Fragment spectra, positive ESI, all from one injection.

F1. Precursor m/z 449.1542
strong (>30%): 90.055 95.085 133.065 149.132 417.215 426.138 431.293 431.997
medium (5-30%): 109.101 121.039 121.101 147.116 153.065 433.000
Small ions: 147.116 C11H15+, 121.101 C9H13+, 109.101 C8H13+, 95.085 C7H11+, 90.055 C3H8NO2+. Elutes at 9.3 min.

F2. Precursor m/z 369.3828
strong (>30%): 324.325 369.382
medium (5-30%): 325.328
[M+H]+ of C23H48N2O; probably Stearamidopropyl dimethylamine, CCCCCCCCCCCCCCCCCC(=O)NCCCN(C)C or a near isomer. Likely class: Fatty Acyls. (p = 0.80). Elutes at 9.4 min.
Fragment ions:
- 324.325 = C21H42NO+ (loss of C2H7N)
- 369.382 = precursor
Candidates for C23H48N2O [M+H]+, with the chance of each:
- Stearamidopropyl dimethylamine, CCCCCCCCCCCCCCCCCC(=O)NCCCN(C)C 80%
- not listed 20%

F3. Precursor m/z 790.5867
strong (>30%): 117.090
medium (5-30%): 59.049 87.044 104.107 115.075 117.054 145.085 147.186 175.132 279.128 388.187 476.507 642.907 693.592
[M+NH4]+ of C39H80O14; best candidate, uncertain: CC(O)COC(C)COC(C)COC(C)COC(C)COC(C)COC(C)COC(C)COC(C)COC(C)COC(C)COC(C)COC(C)CO. Likely class: Organooxygen compounds. (p = 0.67). Elutes at 9.3 min.
Fragment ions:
- 59.049 = C3H7O+
- 87.044 = C4H7O2+
- 115.075 = C6H11O2+
- 117.054 = C5H9O3+
- 117.090 = C6H13O2+
- 145.085 = C7H13O3+
- 175.132 = C9H19O3+
Candidates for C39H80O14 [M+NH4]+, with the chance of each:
- CC(O)COC(C)COC(C)COC(C)COC(C)COC(C)COC(C)COC(C)COC(C)COC(C)COC(C)COC(C)COC(C)CO 67%
- not listed 33%

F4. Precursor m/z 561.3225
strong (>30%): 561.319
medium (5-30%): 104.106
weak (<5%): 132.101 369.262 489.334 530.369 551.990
Tentative composition C26H50NaO11+. This ion alone may not settle the call. Elutes at 9.2 min.

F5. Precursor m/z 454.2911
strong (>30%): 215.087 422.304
Composition C21H45NO7P+; not identified further. A better scan would help confirm this. Elutes at 9.2 min.

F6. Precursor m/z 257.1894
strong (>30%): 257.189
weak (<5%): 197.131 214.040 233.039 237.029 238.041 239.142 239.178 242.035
Composition C18H25O+; not identified further. A better scan would help confirm this. Elutes at 9.4 min.

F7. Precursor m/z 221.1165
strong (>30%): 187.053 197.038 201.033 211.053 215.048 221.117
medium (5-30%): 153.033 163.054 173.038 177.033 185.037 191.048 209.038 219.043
Composition C13H17O3+; not identified further. A better scan would help confirm this. Elutes at 9.5 min.

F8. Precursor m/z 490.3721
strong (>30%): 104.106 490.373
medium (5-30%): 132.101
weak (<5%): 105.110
[M+H]+ of C26H51NO7; probably LDGCC 16:0, CCCCCCCCCCCCCCCC(=O)OCC(O)COC(OCC[N+](C)(C)C)C(=O)[O-] or a near isomer. (p = 0.84). Elutes at 9.2 min.
Fragment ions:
- 104.106 = C5H14NO+
- 132.101 = C6H14NO2+
- 490.373 = precursor
Candidates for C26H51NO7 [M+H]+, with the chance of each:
- LDGCC 16:0, CCCCCCCCCCCCCCCC(=O)OCC(O)COC(OCC[N+](C)(C)C)C(=O)[O-] 84%
- not listed 16%

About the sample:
Source given for the study: environmental samples
Mass spectrometer: LTQ Orbitrap Elite
Material: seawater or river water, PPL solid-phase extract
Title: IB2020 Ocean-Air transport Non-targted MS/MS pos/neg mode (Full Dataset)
